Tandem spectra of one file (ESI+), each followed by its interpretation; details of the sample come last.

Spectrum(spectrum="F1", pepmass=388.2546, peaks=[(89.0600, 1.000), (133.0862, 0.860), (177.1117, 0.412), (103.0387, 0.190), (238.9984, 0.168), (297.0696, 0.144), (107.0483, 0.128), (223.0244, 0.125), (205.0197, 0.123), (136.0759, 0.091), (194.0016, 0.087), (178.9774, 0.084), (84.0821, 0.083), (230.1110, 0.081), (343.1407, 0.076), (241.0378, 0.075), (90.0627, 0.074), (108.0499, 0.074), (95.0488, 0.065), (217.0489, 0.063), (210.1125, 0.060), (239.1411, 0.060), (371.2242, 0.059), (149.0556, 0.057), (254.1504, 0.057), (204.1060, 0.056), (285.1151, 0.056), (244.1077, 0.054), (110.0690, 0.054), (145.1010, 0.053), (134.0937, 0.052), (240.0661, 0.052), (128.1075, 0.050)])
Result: [M+NH4]+ of C16H34O9, probably Octaethylene glycol, OCCOCCOCCOCCOCCOCCOCCOCCO. Retention 149 s.
Candidates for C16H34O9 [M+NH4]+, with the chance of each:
- Octaethylene glycol, OCCOCCOCCOCCOCCOCCOCCOCCO: 0.81
- none of these: 0.19
Peak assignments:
- m/z 89.0600 C4H9O2+ (piece *CCOCCO)
- m/z 95.0488 C6H7O+
- m/z 103.0387 C4H7O3+
- m/z 107.0483 C7H7O+
- m/z 133.0862 C6H13O3+ (piece *CCOCCOCCO)
- m/z 145.1010 C11H13+
- m/z 177.1117 C8H17O4+ (piece *CCOCCOCCOCCO)
- m/z 210.1125 C11H16NO3+

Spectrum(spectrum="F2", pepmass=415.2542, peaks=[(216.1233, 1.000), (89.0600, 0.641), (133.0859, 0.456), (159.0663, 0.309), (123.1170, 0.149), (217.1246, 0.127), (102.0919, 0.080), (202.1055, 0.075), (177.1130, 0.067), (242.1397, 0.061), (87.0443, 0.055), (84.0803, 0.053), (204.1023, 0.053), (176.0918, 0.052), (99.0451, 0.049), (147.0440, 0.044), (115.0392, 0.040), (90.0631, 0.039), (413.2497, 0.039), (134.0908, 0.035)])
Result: The ion is C18H39O10+. Class: Organooxygen compounds. Retention 151 s.
Peak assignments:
- m/z 87.0443 C4H7O2+
- m/z 89.0600 C4H9O2+
- m/z 99.0451 C5H7O2+
- m/z 123.1170 C9H15+
- m/z 133.0859 C6H13O3+
- m/z 147.0440 C9H7O2+
- m/z 159.0663 C7H11O4+
- m/z 177.1130 C8H17O4+

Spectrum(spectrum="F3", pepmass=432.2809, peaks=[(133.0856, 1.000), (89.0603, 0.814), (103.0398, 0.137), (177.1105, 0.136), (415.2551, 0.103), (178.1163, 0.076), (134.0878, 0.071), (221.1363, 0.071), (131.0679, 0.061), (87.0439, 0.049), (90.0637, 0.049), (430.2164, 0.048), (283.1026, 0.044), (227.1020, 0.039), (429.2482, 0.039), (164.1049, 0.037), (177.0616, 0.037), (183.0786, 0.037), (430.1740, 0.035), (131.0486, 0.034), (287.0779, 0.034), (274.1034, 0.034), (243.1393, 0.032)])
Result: [M+NH4]+ of C18H38O10, probably Nonaethylene glycol, OCCOCCOCCOCCOCCOCCOCCOCCOCCO. Class: Organooxygen compounds. Retention 152 s.
Candidates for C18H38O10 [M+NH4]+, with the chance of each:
- Nonaethylene glycol, OCCOCCOCCOCCOCCOCCOCCOCCOCCO: 0.84
- none of these: 0.16
Peak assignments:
- m/z 87.0439 C4H7O2+
- m/z 89.0603 C4H9O2+ (piece *CCOCCO)
- m/z 103.0398 C4H7O3+
- m/z 133.0856 C6H13O3+ (piece *CCOCCOCCO)
- m/z 415.2551 C18H39O10+ loss of NH3

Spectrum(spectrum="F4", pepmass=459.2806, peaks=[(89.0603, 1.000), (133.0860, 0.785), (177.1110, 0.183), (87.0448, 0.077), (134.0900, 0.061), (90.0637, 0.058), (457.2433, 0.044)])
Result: [M+H]+ of C20H42O11, probably decaethylene glycol, OCCOCCOCCOCCOCCOCCOCCOCCOCCOCCO. A better scan would help confirm this. Retention 153 s.
Candidates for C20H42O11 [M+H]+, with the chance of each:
- decaethylene glycol, OCCOCCOCCOCCOCCOCCOCCOCCOCCOCCO: 0.79
- none of these: 0.21
Peak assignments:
- m/z 87.0448 C4H7O2+
- m/z 89.0603 C4H9O2+ (piece *CCOCCO)
- m/z 133.0860 C6H13O3+ (piece *CCOCCOCCO)

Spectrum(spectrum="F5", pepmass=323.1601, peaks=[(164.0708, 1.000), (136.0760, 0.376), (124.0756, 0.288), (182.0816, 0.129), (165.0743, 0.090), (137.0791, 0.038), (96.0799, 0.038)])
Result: Ion formula probably C16H23N2O5+. Retention 157 s.
Peak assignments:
- m/z 124.0756 C7H10NO+
- m/z 136.0760 C8H10NO+
- m/z 164.0708 C9H10NO2+
- m/z 182.0816 C9H12NO3+

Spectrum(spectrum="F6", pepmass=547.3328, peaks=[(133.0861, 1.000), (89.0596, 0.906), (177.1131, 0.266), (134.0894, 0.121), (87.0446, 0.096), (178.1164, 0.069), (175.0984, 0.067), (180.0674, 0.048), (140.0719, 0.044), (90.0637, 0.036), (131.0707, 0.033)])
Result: Tentatively dodecaethylene glycol, OCCOCCOCCOCCOCCOCCOCCOCCOCCOCCOCCOCCO (C24H50O13, [M+H]+). Class: Organooxygen compounds. Retention 158 s.
Candidates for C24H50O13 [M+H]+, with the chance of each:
- dodecaethylene glycol, OCCOCCOCCOCCOCCOCCOCCOCCOCCOCCOCCOCCO: 0.68
- none of these: 0.32
Peak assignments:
- m/z 87.0446 C4H7O2+
- m/z 89.0596 C4H9O2+
- m/z 133.0861 C6H13O3+
- m/z 177.1131 C8H17O4+

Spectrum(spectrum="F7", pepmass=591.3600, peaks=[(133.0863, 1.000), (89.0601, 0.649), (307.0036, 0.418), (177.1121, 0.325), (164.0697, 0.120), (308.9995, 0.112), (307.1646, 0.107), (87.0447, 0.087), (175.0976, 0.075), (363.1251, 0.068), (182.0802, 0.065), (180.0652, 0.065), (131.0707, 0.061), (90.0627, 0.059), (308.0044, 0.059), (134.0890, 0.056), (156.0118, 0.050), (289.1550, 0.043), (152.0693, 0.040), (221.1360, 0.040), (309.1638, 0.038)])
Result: Tentatively HO-PEG13-OH, OCCOCCOCCOCCOCCOCCOCCOCCOCCOCCOCCOCCOCCO (C26H54O14, [M+H]+). Retention 160 s.
Candidates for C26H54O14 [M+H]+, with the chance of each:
- HO-PEG13-OH, OCCOCCOCCOCCOCCOCCOCCOCCOCCOCCOCCOCCOCCO: 0.67
- none of these: 0.33
Peak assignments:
- m/z 87.0447 C4H7O2+
- m/z 89.0601 C4H9O2+
- m/z 131.0707 C6H11O3+
- m/z 133.0863 C6H13O3+
- m/z 175.0976 C8H15O4+
- m/z 177.1121 C8H17O4+

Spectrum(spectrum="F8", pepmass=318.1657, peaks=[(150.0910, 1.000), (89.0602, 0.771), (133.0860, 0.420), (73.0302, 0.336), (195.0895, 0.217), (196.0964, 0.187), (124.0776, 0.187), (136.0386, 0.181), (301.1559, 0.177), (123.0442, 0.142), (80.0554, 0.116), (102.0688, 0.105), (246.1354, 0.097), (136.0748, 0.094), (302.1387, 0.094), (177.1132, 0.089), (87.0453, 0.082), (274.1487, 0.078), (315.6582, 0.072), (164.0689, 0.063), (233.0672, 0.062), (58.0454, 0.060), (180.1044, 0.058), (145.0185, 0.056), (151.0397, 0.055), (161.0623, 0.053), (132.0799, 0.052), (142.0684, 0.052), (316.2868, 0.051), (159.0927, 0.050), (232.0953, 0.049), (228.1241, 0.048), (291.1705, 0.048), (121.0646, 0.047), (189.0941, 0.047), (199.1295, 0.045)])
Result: Ion formula probably C13H24N3O6+. The call may need more than this one scan. Retention 160 s.
Candidates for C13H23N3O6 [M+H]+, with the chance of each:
- Ala-Val-Glu, CC(N)C(=O)NC(C(=O)NC(CCC(=O)O)C(=O)O)C(C)C: 0.06
- Val-Ala-Glu, CC(NC(=O)C(N)C(C)C)C(=O)NC(CCC(=O)O)C(=O)O: 0.04
- none of these: 0.90
Peak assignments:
- m/z 87.0453 C4H7O2+
- m/z 89.0602 C4H9O2+
- m/z 121.0646 C8H9O+
- m/z 123.0442 C7H7O2+
- m/z 132.0799 C9H10N+
- m/z 133.0860 C6H13O3+
- m/z 136.0386 C7H6NO2+
- m/z 136.0748 C8H10NO+
- m/z 150.0910 C9H12NO+
- m/z 151.0397 C8H7O3+
- m/z 159.0927 C10H11N2+
- m/z 177.1132 C8H17O4+
- m/z 195.0895 C10H13NO3+•
- m/z 196.0964 C10H14NO3+
- m/z 228.1241 C11H18NO4+ loss of C2H6N2O2
- m/z 246.1354 C11H20NO5+ loss of C2H4N2O
